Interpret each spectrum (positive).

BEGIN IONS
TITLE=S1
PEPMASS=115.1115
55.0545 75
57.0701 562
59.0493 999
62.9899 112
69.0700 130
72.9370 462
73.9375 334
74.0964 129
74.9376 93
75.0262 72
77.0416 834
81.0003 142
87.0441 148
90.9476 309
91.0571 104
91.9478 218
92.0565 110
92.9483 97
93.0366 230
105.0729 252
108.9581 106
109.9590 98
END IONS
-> Likely formula C7H14O ([M+H]+, ion C7H15O+). tR 807 s.

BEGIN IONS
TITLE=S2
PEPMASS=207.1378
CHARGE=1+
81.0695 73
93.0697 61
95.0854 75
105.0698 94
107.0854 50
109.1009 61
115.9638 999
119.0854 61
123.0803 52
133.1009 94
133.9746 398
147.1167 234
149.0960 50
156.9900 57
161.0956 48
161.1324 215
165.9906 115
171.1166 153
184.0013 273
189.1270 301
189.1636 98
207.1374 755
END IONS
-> Ion formula C13H19O2+; adduct and structure open. tR 809 s.

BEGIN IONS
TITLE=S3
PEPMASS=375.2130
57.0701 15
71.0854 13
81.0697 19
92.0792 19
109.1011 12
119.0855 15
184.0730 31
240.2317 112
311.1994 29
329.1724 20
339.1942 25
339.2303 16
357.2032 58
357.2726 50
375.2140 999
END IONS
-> Ion formula C20H32NaO5+; adduct and structure open. tR 810 s.

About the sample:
Sample origin: Homo sapiens
Preparation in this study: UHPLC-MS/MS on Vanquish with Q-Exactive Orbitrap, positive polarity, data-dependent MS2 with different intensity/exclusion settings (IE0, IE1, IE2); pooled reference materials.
Sample metadata: material: stool; treatment: vegan diet; extract: wet; method: LC-MS/MS positive, data-dependent MS2 setting IE2
Project: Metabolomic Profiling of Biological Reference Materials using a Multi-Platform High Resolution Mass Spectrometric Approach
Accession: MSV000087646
